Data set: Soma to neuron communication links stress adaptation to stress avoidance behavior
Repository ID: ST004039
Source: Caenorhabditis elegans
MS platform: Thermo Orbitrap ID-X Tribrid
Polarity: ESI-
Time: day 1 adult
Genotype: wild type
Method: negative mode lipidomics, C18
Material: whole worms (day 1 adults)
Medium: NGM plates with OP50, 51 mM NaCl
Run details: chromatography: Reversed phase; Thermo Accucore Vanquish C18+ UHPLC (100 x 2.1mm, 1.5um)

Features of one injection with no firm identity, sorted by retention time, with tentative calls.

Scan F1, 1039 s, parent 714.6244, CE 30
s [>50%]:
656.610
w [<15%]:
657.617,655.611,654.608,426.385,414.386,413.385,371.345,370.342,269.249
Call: Tentative composition C42H84NO7-. Some main peaks are unassigned, so the spectrum may be mixed.

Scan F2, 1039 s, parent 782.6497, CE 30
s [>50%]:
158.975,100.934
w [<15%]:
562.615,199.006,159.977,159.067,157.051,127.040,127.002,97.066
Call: No formula scored well. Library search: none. The spectrum may be mixed.

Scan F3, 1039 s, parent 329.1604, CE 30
s [>50%]:
329.162 [precursor],87.009 [C3H3O3-],59.014 [C2H3O2-]
m [15-50%]:
243.744,211.917,210.111,143.072 [C7H11O3-],67.009
Call: Tentative composition C16H25O7-. A better scan would help confirm this. Confidence 0.84.

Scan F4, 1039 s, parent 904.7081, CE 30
s [>50%]:
844.693,452.410 [C28H54NO3-],119.035 [C4H7O4-],101.025 [C4H5O3-]
m [15-50%]:
682.645,385.943,303.234,113.024 [C5H5O3-],111.026
Call: Tentative composition C50H98NO12-. Confidence 0.89.

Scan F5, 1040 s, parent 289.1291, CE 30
s [>50%]:
59.014 [C2H3O2-]
w [<15%]:
289.128 [precursor],228.973,126.058,113.061 [C6H9O2-],87.008 [C3H3O3-],60.017,57.035 [C3H5O-]
Call: Tentative composition C13H21O7-. Confidence 0.80. The spectrum may be mixed.

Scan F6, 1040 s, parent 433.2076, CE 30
s [>50%]:
244.977,59.014 [C2H3O2-]
m [15-50%]:
358.713,229.810,99.046 [C5H7O2-],97.066 [C6H9O-],83.062,57.034 [C3H5O-]
Call: Tentative composition C20H33O10-. A better scan would help confirm this. Confidence 0.88.

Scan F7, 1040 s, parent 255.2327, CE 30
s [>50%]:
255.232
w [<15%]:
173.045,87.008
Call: Tentative composition C16H31O2-. A better scan would help confirm this.

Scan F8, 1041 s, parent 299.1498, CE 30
s [>50%]:
299.151 [precursor],217.003,59.014 [C2H3O2-]
m [15-50%]:
235.879,87.009 [C3H3O3-],73.029 [C3H5O2-]
Call: Tentative composition C15H23O6-. Confidence 0.64. The spectrum may be mixed.

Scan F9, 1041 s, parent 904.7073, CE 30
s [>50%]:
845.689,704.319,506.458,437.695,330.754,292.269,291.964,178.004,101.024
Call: Tentative composition C50H98NO12-. Some main peaks are unassigned, so the spectrum may be mixed.

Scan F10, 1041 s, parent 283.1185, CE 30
s [>50%]:
201.025,83.050 [C5H7O-]
Call: Composition C14H19O6-; not identified further. A better scan would help confirm this. Confidence 0.94. The spectrum may be mixed.

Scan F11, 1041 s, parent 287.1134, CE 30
s [>50%]:
59.014 [C2H3O2-]
m [15-50%]:
227.972
w [<15%]:
287.112 [precursor],228.983,203.974,185.962,125.055,87.009 [C3H3O3-]
Call: Tentative composition C13H19O7-. Confidence 0.56. The spectrum may be mixed.

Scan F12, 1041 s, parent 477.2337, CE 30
s [>50%]:
59.014 [C2H3O2-]
m [15-50%]:
339.070,210.881,97.066 [C6H9O-],61.988
Call: Tentative composition C22H37O11-. A better scan would help confirm this. Confidence 0.78.

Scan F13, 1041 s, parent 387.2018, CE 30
s [>50%]:
59.014 [C2H3O2-]
m [15-50%]:
387.201 [precursor],214.863,155.076,143.072 [C7H11O3-]
Call: Tentative composition C19H31O8-. Confidence 0.85. The spectrum may be mixed.

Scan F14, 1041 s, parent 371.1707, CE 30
s [>50%]:
59.014 [C2H3O2-]
m [15-50%]:
345.029,212.822,182.200
Call: Tentative composition C18H27O8-. Confidence 0.77. The spectrum may be mixed.

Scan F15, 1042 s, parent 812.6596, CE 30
s [>50%]:
651.612,633.602,119.035 [C4H7O4-],101.024 [C4H5O3-],89.024 [C3H5O3-]
m [15-50%]:
632.598 [C41H78NO3-],266.249 [C17H32NO-],113.024 [C5H5O3-]
w [<15%]:
409.388,179.056 [C6H11O6-]
Call: Composition C47H90NO9-; not identified further. Confidence 0.95.

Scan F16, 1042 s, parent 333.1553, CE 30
s [>50%]:
87.009 [C3H3O3-],59.014 [C2H3O2-]
m [15-50%]:
273.137,138.037,97.066 [C6H9O-],77.920,57.035 [C3H5O-]
Call: Tentative composition C15H25O8-. Confidence 0.74.

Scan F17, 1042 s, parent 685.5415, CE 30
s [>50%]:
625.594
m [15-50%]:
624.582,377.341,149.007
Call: Reads as inorganic or metal-containing ion. Confidence 0.65. The spectrum may be mixed.

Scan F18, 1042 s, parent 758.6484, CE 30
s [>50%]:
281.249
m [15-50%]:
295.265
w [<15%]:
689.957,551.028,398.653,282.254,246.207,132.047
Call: Ranked ion formulas (unconfirmed): C44H88NO8- 0.25. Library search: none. The spectrum may be mixed.

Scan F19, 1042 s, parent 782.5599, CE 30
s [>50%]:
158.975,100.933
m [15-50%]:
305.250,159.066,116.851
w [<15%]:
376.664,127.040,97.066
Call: No formula scored well. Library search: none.

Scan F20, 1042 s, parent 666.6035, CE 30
s [>50%]:
606.584 [C39H76NO3- (C2H4O2 lost)]
m [15-50%]:
607.587,364.360
w [<15%]:
606.456,574.557 [C38H72NO2- (C3H8O3 lost)],558.559,492.474,380.350,339.328,321.317
Call: Ion C41H80NO5-, likely [M+CH3COO]- of C39H77NO3; structure open. Class: Sphingolipids. Confidence 0.95.

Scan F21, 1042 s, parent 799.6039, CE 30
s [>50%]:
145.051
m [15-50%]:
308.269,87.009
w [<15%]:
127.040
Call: Tentative composition C45H85NO8P-. What was isolated is the M+1 isotope of that ion. Confidence 0.73.

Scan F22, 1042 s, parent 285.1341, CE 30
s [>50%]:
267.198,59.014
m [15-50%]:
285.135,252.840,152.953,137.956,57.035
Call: Tentative composition C14H21O6-. A better scan would help confirm this. The spectrum may be mixed.

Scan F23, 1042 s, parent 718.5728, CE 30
s [>50%]:
269.249 [C17H33O2-],255.232 [C16H31O2-]
m [15-50%]:
718.576 [precursor]
w [<15%]:
466.331 [C23H49NO6P-],270.252
Call: A weak lead: PE O-35:0, C40H82NO7P, [M-H]-. A better scan would help confirm this. Confidence 0.66. The spectrum may be mixed.

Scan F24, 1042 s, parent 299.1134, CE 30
s [>50%]:
217.003,87.009 [C3H3O3-],59.014 [C2H3O2-]
m [15-50%]:
127.078,50.054
Call: Tentative composition C14H19O7-. Confidence 0.81. The spectrum may be mixed.

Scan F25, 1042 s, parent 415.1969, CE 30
s [>50%]:
59.014 [C2H3O2-]
m [15-50%]:
372.083,224.185,143.071 [C7H11O3-],87.009 [C3H3O3-],83.999,62.095
Call: Tentative composition C20H31O9-. Confidence 0.71. The spectrum may be mixed.

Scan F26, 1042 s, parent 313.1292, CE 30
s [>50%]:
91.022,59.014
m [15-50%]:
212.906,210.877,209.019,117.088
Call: Tentative composition C15H21O7-. Another ion of the same compound would help confirm this. The spectrum may be mixed.

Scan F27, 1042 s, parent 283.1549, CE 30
s [>50%]:
283.156 [precursor],140.011 [C6H4O4-•]
m [15-50%]:
140.049
Call: Composition C15H23O5-; not identified further. A better scan would help confirm this. Confidence 0.91. The spectrum may be mixed.

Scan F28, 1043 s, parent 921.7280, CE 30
s [>50%]:
847.691 [C47H96N2O8P- (C3H6O2 lost)],168.043 [C4H11NO4P-]
w [<15%]:
870.411,848.699,684.076,597.920,470.113,289.965,283.130 [C13H19N2O5-],281.251
Call: A weak lead: SM 43:0;O4, C48H99N2O8P, [M+CH3COO]-. Confidence 0.64.

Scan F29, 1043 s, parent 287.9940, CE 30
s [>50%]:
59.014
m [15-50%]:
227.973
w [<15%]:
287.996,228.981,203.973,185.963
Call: Losses from the precursor: C2H4O2 to 227.973. Ranked ion formulas (unconfirmed): C8H8N3O5P2- 0.63. If right, neutral C8H9N3O5P2, [M-H]-. If C8H8N3O5P2-: peaks explained: 227.973 C6H4N3O3P2-, 203.973 C4H4N3O3P2-, 59.014 C2H3O2-. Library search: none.

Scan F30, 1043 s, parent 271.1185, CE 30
s [>50%]:
271.120 [precursor]
m [15-50%]:
227.130,220.274,59.014 [C2H3O2-],57.035 [C3H5O-]
Call: Tentative composition C13H19O6-. Confidence 0.90.

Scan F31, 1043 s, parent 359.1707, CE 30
s [>50%]:
59.014 [C2H3O2-]
w [<15%]:
352.128,89.947,87.009 [C3H3O3-]
Call: Tentative composition C17H27O8-. Confidence 0.85.

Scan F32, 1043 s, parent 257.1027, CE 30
s [>50%]:
257.103 [precursor]
m [15-50%]:
222.143,153.092 [C9H13O2-]
Call: Composition C12H17O6-; not identified further. A better scan would help confirm this. Confidence 0.96. The spectrum may be mixed.

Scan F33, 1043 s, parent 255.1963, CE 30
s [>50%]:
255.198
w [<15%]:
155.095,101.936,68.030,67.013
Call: Tentative composition C15H27O3-. A better scan would help confirm this. The spectrum may be mixed.

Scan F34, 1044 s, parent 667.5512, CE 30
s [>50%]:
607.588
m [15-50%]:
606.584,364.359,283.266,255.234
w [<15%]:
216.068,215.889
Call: Tentative composition C40H75O7-. A better scan would help confirm this. Some main peaks are unassigned, so the spectrum may be mixed.
